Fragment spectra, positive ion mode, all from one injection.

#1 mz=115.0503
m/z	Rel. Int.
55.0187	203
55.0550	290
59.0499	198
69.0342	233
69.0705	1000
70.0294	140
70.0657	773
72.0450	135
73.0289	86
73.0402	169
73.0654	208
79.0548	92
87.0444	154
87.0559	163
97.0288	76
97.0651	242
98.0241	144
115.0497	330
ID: Tentative composition C4H7N2O2+. Observed at 0.2 min.

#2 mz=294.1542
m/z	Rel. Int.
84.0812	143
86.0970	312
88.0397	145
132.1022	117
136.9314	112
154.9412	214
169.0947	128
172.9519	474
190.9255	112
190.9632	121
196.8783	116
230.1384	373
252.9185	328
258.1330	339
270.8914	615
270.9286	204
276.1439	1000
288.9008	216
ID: Likely formula C12H23NO7 ([M+H]+, ion C12H24NO7+). Observed at 0.5 min.

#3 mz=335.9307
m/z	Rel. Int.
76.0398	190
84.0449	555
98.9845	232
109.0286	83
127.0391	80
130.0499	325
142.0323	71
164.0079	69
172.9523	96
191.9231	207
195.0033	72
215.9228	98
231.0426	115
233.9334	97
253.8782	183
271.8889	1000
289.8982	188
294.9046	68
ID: Low-mass fragments fit 130.0499 C5H8NO3+, 109.0286 C6H5O2+, 84.0449 C4H6NO+, 76.0398 C2H6NO2+. Often a marker: 84.0449 (glutamate or glutamine fragment); isomers are possible. Observed at 0.7 min.

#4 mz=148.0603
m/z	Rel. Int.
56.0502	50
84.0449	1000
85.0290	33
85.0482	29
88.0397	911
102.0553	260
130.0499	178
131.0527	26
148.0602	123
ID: Tentatively glutamic acid, NC(CCC(=O)O)C(=O)O (C5H9NO4, [M+H]+). Likely class: Carboxylic acids and derivatives. Estimated probability 0.51. Observed at 1.0 min.
Annotated peaks: 56.0502 = C3H6N+ loss of C2H4O4 | 84.0449 = C4H6NO+ loss of CH2O2 + H2O | 88.0397 = C3H6NO2+ loss of C2H4O2 | 102.0553 = C4H8NO2+ loss of CH2O2 | 130.0499 = C5H8NO3+ loss of H2O | 148.0602 = precursor
Structure candidates for C5H9NO4 [M+H]+, most likely first: glutamic acid, NC(CCC(=O)O)C(=O)O 0.51 | CC(N)(CC(=O)O)C(=O)O 0.08 | 3-Aminopentanedioic acid, NC(CC(=O)O)CC(=O)O 0.07 | N-methyl-d-aspartic acid, CNC(CC(=O)O)C(=O)O 0.03 | none of these 0.31

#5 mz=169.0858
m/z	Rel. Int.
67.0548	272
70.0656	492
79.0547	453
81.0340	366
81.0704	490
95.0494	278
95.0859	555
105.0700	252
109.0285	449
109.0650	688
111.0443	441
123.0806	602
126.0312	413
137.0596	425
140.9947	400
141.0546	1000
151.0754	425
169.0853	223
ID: Losses from the precursor: C2H4 to 141.0546, CH2O2 to 123.0806, C2H4O2 to 109.0650, C2H2O3 to 95.0859. Low-mass fragments fit 111.0443 C6H7O2+, 105.0700 C8H9+, 95.0859 C7H11+, 95.0494 C6H7O+, 81.0704 C6H9+, 81.0340 C5H5O+, 79.0547 C6H7+, 67.0548 C5H7+. Observed at 1.2 min.

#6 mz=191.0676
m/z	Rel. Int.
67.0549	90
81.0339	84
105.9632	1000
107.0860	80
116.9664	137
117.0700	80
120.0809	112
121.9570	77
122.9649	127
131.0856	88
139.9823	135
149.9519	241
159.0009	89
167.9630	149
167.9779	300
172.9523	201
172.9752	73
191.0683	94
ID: Low-mass fragments fit 107.0860 C8H11+, 81.0339 C5H5O+, 67.0549 C5H7+. Observed at 1.5 min.

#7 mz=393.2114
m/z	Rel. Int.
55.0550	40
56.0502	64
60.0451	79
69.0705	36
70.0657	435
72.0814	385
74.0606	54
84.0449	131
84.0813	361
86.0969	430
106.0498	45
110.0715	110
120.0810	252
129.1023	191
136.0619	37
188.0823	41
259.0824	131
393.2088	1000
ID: Low-mass fragments fit 120.0810 C8H10N+, 110.0715 C5H8N3+, 106.0498 C3H8NO3+, 86.0969 C5H12N+, 84.0813 C5H10N+, 84.0449 C4H6NO+, 74.0606 C3H8NO+, 72.0814 C4H10N+, 70.0657 C4H8N+, 69.0705 C5H9+, 60.0451 C2H6NO+, 56.0502 C3H6N+, 55.0550 C4H7+. Often a marker: 120.0810 (phenylalanine immonium), 110.0715 (histidine immonium), 84.0813 (lysine or pipecolate immonium); isomers are possible. Observed at 2.2 min.

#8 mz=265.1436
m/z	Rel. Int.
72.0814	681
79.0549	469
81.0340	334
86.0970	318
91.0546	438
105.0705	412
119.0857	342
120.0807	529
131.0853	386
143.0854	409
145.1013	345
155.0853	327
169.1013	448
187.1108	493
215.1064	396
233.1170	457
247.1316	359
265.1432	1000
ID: Losses from the precursor: C6H10O4 to 119.0857. Low-mass fragments fit 145.1013 C11H13+, 143.0854 C11H11+, 131.0853 C10H11+, 120.0807 C8H10N+, 119.0857 C9H11+, 105.0705 C8H9+, 91.0546 C7H7+, 86.0970 C5H12N+, 81.0340 C5H5O+, 79.0549 C6H7+, 72.0814 C4H10N+. Often a marker: 120.0807 (phenylalanine immonium), 91.0546 (benzyl or tropylium), 86.0970 (leucine or isoleucine immonium); isomers are possible. Ranked ion formulas (unconfirmed): C16H17N4+ 0.18. Observed at 2.3 min.

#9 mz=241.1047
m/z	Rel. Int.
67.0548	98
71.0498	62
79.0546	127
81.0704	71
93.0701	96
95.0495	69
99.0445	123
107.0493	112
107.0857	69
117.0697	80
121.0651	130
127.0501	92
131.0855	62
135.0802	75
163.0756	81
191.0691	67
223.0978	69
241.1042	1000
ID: Low-mass fragments fit 131.0855 C10H11+, 117.0697 C9H9+, 99.0445 C5H7O2+, 81.0704 C6H9+, 79.0546 C6H7+, 71.0498 C4H7O+, 67.0548 C5H7+. Observed at 2.3 min.

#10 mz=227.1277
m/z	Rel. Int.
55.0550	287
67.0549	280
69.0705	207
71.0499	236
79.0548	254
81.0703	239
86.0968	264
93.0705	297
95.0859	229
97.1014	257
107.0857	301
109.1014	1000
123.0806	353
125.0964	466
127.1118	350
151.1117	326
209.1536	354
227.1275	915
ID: Losses from the precursor: C5H8O4 to 95.0859, C6H10O4 to 81.0703. Low-mass fragments fit 125.0964 C8H13O+, 109.1014 C8H13+, 107.0857 C8H11+, 97.1014 C7H13+, 95.0859 C7H11+, 93.0705 C7H9+, 86.0968 C5H12N+, 81.0703 C6H9+, 79.0548 C6H7+, 71.0499 C4H7O+, 69.0705 C5H9+, 67.0549 C5H7+, 55.0550 C4H7+. Often a marker: 86.0968 (leucine or isoleucine immonium); isomers are possible. Observed at 2.4 min.

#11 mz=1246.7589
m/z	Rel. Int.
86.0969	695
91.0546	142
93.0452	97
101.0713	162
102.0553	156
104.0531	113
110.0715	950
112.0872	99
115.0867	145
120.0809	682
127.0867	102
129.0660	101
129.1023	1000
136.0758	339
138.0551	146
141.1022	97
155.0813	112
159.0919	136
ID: Low-mass fragments fit 159.0919 C10H11N2+, 129.0660 C5H9N2O2+, 120.0809 C8H10N+, 115.0867 C5H11N2O+, 112.0872 C5H10N3+, 110.0715 C5H8N3+, 102.0553 C4H8NO2+, 101.0713 C4H9N2O+, 93.0452 C5H5N2+, 91.0546 C7H7+, 86.0969 C5H12N+. Often a marker: 120.0809 (phenylalanine immonium), 110.0715 (histidine immonium), 86.0969 (leucine or isoleucine immonium); isomers are possible. Observed at 2.4 min.

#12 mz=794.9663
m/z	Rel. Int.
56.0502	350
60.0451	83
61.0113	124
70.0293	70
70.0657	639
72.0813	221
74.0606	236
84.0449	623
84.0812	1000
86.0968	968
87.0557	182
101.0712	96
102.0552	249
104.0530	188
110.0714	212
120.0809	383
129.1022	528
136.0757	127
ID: Low-mass fragments fit 120.0809 C8H10N+, 110.0714 C5H8N3+, 102.0552 C4H8NO2+, 101.0712 C4H9N2O+, 87.0557 C3H7N2O+, 86.0968 C5H12N+, 84.0812 C5H10N+, 84.0449 C4H6NO+, 74.0606 C3H8NO+, 72.0813 C4H10N+, 70.0657 C4H8N+, 70.0293 C3H4NO+, 60.0451 C2H6NO+, 56.0502 C3H6N+. Often a marker: 120.0809 (phenylalanine immonium), 110.0714 (histidine immonium), 86.0968 (leucine or isoleucine immonium); isomers are possible. Observed at 2.4 min.

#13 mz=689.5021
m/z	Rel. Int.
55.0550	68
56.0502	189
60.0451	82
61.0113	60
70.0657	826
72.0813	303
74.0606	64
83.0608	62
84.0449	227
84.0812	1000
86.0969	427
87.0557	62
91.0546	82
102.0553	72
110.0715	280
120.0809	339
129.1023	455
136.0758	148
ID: Low-mass fragments fit 120.0809 C8H10N+, 110.0715 C5H8N3+, 102.0553 C4H8NO2+, 91.0546 C7H7+, 87.0557 C3H7N2O+, 86.0969 C5H12N+, 84.0812 C5H10N+, 84.0449 C4H6NO+, 83.0608 C4H7N2+, 74.0606 C3H8NO+, 72.0813 C4H10N+, 70.0657 C4H8N+, 60.0451 C2H6NO+, 56.0502 C3H6N+, 55.0550 C4H7+. Often a marker: 120.0809 (phenylalanine immonium), 110.0715 (histidine immonium), 86.0969 (leucine or isoleucine immonium); isomers are possible. Ranked ion formulas (unconfirmed): C47H65N2O2+ 0.19. Observed at 2.4 min.

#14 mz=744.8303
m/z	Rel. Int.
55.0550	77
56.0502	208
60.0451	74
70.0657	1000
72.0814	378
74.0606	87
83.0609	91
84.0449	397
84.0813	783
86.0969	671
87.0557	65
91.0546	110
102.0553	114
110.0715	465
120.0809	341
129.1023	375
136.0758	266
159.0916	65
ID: Low-mass fragments fit 120.0809 C8H10N+, 91.0546 C7H7+, 86.0969 C5H12N+, 84.0813 C5H10N+, 72.0814 C4H10N+, 70.0657 C4H8N+, 56.0502 C3H6N+, 55.0550 C4H7+. Often a marker: 120.0809 (phenylalanine immonium), 86.0969 (leucine or isoleucine immonium), 84.0813 (lysine or pipecolate immonium); isomers are possible. Ranked ion formulas (unconfirmed): C52H106N+ 0.57. Observed at 2.4 min.

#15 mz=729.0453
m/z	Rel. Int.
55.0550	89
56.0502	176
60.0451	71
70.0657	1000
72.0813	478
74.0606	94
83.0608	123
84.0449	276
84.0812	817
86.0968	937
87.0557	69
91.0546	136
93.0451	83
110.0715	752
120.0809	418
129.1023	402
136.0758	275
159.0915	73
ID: Low-mass fragments fit 159.0915 C10H11N2+, 120.0809 C8H10N+, 110.0715 C5H8N3+, 93.0451 C5H5N2+, 91.0546 C7H7+, 87.0557 C3H7N2O+, 86.0968 C5H12N+, 84.0812 C5H10N+, 84.0449 C4H6NO+, 83.0608 C4H7N2+, 74.0606 C3H8NO+, 72.0813 C4H10N+, 70.0657 C4H8N+, 60.0451 C2H6NO+, 56.0502 C3H6N+, 55.0550 C4H7+. Often a marker: 120.0809 (phenylalanine immonium), 110.0715 (histidine immonium), 86.0968 (leucine or isoleucine immonium); isomers are possible. Observed at 2.4 min.

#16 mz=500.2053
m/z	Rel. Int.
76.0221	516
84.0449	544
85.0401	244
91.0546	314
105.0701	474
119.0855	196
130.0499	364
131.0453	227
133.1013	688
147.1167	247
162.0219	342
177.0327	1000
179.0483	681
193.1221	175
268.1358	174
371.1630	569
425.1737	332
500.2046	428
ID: Tentative composition C22H34N3O8S+. Likely class: Carboxylic acids and derivatives. Estimated probability 0.56. Observed at 2.5 min.
Annotated peaks: 76.0221 = C2H6NS+ | 84.0449 = C4H6NO+ | 85.0401 = C3H5N2O+ | 91.0546 = C7H7+ | 105.0701 = C8H9+ | 119.0855 = C9H11+ | 130.0499 = C5H8NO3+ | 131.0453 = C4H7N2O3+ | 133.1013 = C10H13+ | 147.1167 = C11H15+ | 162.0219 = C5H8NO3S+ | 177.0327 = C5H9N2O3S+ | 193.1221 = C12H17O2+ | 371.1630 = C17H27N2O5S+ loss of C5H7NO3 | 425.1737 = C20H29N2O6S+ loss of C2H5NO2 | 500.2046 = precursor
Structure candidates for C22H33N3O8S [M+H]+, most likely first: CCCC=CC=CC=CC(CC(=O)O)SCC(NC(=O)CCC(N)C(=O)O)C(=O)NCC(=O)O (in silico) 0.11 | none of these 0.89

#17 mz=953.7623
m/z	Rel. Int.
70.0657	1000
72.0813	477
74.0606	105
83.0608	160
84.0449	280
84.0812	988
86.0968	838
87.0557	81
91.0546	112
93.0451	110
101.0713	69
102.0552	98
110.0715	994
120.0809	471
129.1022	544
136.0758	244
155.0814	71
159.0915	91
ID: Low-mass fragments fit 159.0915 C10H11N2+, 120.0809 C8H10N+, 110.0715 C5H8N3+, 102.0552 C4H8NO2+, 101.0713 C4H9N2O+, 93.0451 C5H5N2+, 91.0546 C7H7+, 87.0557 C3H7N2O+, 86.0968 C5H12N+, 84.0812 C5H10N+, 84.0449 C4H6NO+, 83.0608 C4H7N2+, 74.0606 C3H8NO+, 72.0813 C4H10N+, 70.0657 C4H8N+. Often a marker: 120.0809 (phenylalanine immonium), 110.0715 (histidine immonium), 86.0968 (leucine or isoleucine immonium); isomers are possible. Observed at 2.5 min.

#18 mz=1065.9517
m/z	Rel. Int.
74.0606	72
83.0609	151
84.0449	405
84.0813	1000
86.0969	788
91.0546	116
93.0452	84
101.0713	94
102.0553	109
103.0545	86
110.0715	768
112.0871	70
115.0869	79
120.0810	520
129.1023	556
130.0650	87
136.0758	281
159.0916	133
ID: Low-mass fragments fit 159.0916 C10H11N2+, 130.0650 C9H8N+, 120.0810 C8H10N+, 115.0869 C5H11N2O+, 112.0871 C5H10N3+, 110.0715 C5H8N3+, 103.0545 C8H7+, 102.0553 C4H8NO2+, 101.0713 C4H9N2O+, 93.0452 C5H5N2+, 91.0546 C7H7+, 86.0969 C5H12N+, 84.0813 C5H10N+, 84.0449 C4H6NO+, 83.0609 C4H7N2+, 74.0606 C3H8NO+. Often a marker: 120.0810 (phenylalanine immonium), 110.0715 (histidine immonium), 86.0969 (leucine or isoleucine immonium); isomers are possible. Observed at 2.5 min.

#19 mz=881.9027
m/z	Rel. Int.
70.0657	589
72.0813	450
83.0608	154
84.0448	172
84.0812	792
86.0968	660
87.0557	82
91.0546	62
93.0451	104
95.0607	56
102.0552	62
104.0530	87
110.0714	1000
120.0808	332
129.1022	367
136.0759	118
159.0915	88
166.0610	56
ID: Low-mass fragments fit 159.0915 C10H11N2+, 120.0808 C8H10N+, 110.0714 C5H8N3+, 102.0552 C4H8NO2+, 95.0607 C5H7N2+, 93.0451 C5H5N2+, 91.0546 C7H7+, 87.0557 C3H7N2O+, 86.0968 C5H12N+, 84.0812 C5H10N+, 84.0448 C4H6NO+, 83.0608 C4H7N2+, 72.0813 C4H10N+, 70.0657 C4H8N+. Often a marker: 120.0808 (phenylalanine immonium), 110.0714 (histidine immonium), 86.0968 (leucine or isoleucine immonium); isomers are possible. Observed at 2.5 min.

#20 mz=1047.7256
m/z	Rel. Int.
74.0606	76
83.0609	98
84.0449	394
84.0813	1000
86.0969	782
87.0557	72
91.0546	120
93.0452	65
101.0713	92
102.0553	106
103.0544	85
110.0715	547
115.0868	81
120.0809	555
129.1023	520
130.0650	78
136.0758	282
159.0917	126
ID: Tentative composition C52H109N2O14P2+. Another ion of the same compound would help confirm this. Estimated probability 0.74. Observed at 2.5 min.
Annotated peaks: 74.0606 = C3H8NO+ | 83.0609 = C4H7N2+ | 84.0449 = C4H6NO+ | 84.0813 = C5H10N+ | 86.0969 = C5H12N+ | 87.0557 = C3H7N2O+ | 91.0546 = C7H7+ | 93.0452 = C5H5N2+ | 101.0713 = C4H9N2O+ | 102.0553 = C4H8NO2+ | 103.0544 = C8H7+ | 115.0868 = C5H11N2O+ | 120.0809 = C8H10N+ | 129.1023 = C6H13N2O+ | 130.0650 = C9H8N+ | 136.0758 = C8H10NO+ | 159.0917 = C10H11N2+

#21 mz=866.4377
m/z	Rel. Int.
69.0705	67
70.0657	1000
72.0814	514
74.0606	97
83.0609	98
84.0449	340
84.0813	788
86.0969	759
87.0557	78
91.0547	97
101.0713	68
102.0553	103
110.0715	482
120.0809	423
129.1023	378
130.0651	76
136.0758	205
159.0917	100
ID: Low-mass fragments fit 159.0917 C10H11N2+, 130.0651 C9H8N+, 120.0809 C8H10N+, 110.0715 C5H8N3+, 102.0553 C4H8NO2+, 101.0713 C4H9N2O+, 91.0547 C7H7+, 87.0557 C3H7N2O+, 86.0969 C5H12N+, 84.0813 C5H10N+, 84.0449 C4H6NO+, 83.0609 C4H7N2+, 74.0606 C3H8NO+, 72.0814 C4H10N+, 70.0657 C4H8N+, 69.0705 C5H9+. Often a marker: 120.0809 (phenylalanine immonium), 110.0715 (histidine immonium), 86.0969 (leucine or isoleucine immonium); isomers are possible. Observed at 2.5 min.

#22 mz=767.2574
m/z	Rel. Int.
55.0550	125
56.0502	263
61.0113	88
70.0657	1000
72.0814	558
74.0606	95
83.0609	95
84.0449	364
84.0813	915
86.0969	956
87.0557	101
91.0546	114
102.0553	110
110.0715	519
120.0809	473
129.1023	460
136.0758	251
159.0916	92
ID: Low-mass fragments fit 159.0916 C10H11N2+, 120.0809 C8H10N+, 110.0715 C5H8N3+, 102.0553 C4H8NO2+, 91.0546 C7H7+, 87.0557 C3H7N2O+, 86.0969 C5H12N+, 84.0813 C5H10N+, 84.0449 C4H6NO+, 83.0609 C4H7N2+, 74.0606 C3H8NO+, 72.0814 C4H10N+, 70.0657 C4H8N+, 56.0502 C3H6N+, 55.0550 C4H7+. Often a marker: 120.0809 (phenylalanine immonium), 110.0715 (histidine immonium), 86.0969 (leucine or isoleucine immonium); isomers are possible. Observed at 2.5 min.

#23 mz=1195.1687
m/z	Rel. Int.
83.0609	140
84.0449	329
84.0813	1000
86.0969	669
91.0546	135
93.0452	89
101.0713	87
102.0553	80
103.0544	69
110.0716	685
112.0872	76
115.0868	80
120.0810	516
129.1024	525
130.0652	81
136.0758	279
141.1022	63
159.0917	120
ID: Low-mass fragments fit 159.0917 C10H11N2+, 130.0652 C9H8N+, 120.0810 C8H10N+, 115.0868 C5H11N2O+, 112.0872 C5H10N3+, 110.0716 C5H8N3+, 103.0544 C8H7+, 102.0553 C4H8NO2+, 101.0713 C4H9N2O+, 93.0452 C5H5N2+, 91.0546 C7H7+, 86.0969 C5H12N+, 84.0813 C5H10N+, 84.0449 C4H6NO+, 83.0609 C4H7N2+. Often a marker: 120.0810 (phenylalanine immonium), 110.0716 (histidine immonium), 84.0813 (lysine or pipecolate immonium); isomers are possible. Observed at 2.6 min.

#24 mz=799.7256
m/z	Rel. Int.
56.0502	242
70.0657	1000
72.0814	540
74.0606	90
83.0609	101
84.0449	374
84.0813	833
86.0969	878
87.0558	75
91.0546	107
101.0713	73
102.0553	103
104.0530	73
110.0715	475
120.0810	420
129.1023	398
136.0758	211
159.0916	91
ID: Low-mass fragments fit 159.0916 C10H11N2+, 120.0810 C8H10N+, 110.0715 C5H8N3+, 102.0553 C4H8NO2+, 101.0713 C4H9N2O+, 91.0546 C7H7+, 87.0558 C3H7N2O+, 86.0969 C5H12N+, 84.0813 C5H10N+, 84.0449 C4H6NO+, 83.0609 C4H7N2+, 74.0606 C3H8NO+, 72.0814 C4H10N+, 70.0657 C4H8N+, 56.0502 C3H6N+. Often a marker: 120.0810 (phenylalanine immonium), 110.0715 (histidine immonium), 86.0969 (leucine or isoleucine immonium); isomers are possible. Observed at 2.6 min.

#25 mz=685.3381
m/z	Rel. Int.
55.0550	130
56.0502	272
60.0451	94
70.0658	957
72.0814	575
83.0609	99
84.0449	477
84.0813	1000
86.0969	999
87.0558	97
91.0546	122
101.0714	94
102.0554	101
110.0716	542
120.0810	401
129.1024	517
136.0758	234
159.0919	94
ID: Low-mass fragments fit 159.0919 C10H11N2+, 120.0810 C8H10N+, 110.0716 C5H8N3+, 102.0554 C4H8NO2+, 101.0714 C4H9N2O+, 91.0546 C7H7+, 87.0558 C3H7N2O+, 86.0969 C5H12N+, 84.0813 C5H10N+, 84.0449 C4H6NO+, 83.0609 C4H7N2+, 72.0814 C4H10N+, 70.0658 C4H8N+, 60.0451 C2H6NO+, 56.0502 C3H6N+, 55.0550 C4H7+. Often a marker: 120.0810 (phenylalanine immonium), 110.0716 (histidine immonium), 86.0969 (leucine or isoleucine immonium); isomers are possible. Observed at 2.6 min.

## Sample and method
Source: Golden Syrian hamster
Mass spectrometer: Q Exactive Plus
Preparation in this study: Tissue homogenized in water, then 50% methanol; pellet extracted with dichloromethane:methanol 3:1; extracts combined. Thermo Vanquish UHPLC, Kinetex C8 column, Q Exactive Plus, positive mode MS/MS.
Treatment: antibiotics
Method: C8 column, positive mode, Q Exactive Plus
Material: liver
Health: infected with Leishmania donovani
Data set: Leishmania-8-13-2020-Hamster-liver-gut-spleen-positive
